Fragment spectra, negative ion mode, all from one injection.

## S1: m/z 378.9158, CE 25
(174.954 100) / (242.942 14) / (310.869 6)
Reads as inorganic or metal-containing ion. It comes off at 4.8 min.

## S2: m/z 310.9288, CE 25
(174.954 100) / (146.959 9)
Reads as inorganic or metal-containing ion. It comes off at 4.8 min.

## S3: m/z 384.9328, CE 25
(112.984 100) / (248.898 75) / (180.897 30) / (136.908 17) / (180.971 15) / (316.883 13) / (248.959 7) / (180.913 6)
Reads as inorganic or metal-containing ion. It comes off at 4.8 min.

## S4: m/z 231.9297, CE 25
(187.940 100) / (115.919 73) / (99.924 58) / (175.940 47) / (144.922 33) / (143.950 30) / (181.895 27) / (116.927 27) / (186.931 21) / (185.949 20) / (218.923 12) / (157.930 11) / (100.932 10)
Reads as inorganic or metal-containing ion. It comes off at 4.8 min.

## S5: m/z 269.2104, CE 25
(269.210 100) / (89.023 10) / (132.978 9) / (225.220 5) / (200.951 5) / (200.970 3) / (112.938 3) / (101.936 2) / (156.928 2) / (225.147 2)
Ion formula probably C16H29O3-. A better scan would help confirm this. It comes off at 4.8 min.

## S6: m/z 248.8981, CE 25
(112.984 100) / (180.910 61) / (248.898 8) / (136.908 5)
Reads as inorganic or metal-containing ion. The spectrum may be mixed. It comes off at 4.8 min.

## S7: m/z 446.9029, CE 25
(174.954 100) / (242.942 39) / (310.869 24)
Reads as inorganic or metal-containing ion. It comes off at 4.8 min.

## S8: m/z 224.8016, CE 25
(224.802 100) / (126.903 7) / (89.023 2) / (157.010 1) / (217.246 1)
Reads as inorganic or metal-containing ion. A better scan would help confirm this. It comes off at 4.8 min.

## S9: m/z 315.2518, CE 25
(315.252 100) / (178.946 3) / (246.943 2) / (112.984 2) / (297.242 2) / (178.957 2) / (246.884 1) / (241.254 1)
Ion formula probably C18H35O4-. A better scan would help confirm this. It comes off at 4.8 min.

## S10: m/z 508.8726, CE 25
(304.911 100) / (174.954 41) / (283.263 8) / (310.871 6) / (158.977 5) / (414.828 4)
Reads as inorganic or metal-containing ion. It comes off at 4.9 min.

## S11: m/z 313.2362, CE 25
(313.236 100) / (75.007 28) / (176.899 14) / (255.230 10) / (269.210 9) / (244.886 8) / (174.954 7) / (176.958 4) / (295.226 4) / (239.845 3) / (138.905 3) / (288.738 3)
Ion formula probably C18H33O4-. It comes off at 4.9 min.

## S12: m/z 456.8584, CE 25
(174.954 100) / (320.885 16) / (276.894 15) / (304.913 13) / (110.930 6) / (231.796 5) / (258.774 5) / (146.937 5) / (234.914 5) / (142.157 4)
Reads as inorganic or metal-containing ion. It comes off at 4.9 min.

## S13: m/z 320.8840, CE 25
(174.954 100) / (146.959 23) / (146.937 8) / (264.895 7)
Reads as inorganic or metal-containing ion. It comes off at 4.9 min.

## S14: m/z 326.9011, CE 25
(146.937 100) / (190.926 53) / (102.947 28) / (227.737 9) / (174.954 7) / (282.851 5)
Reads as inorganic or metal-containing ion. It comes off at 4.9 min.

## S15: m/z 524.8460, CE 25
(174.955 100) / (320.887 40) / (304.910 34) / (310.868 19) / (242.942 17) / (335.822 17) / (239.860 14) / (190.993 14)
Reads as inorganic or metal-containing ion. It comes off at 4.9 min.

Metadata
Organism or sample type: Mus musculus
MS platform: Thermo Q Exactive Plus Orbitrap
Preparation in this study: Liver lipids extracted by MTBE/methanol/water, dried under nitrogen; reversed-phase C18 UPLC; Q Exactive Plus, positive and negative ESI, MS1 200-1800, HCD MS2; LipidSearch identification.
Method: negative mode, reversed phase C18
Genotype: wild type
Time: 16 weeks
Material: liver
Treatment: normal diet
Project: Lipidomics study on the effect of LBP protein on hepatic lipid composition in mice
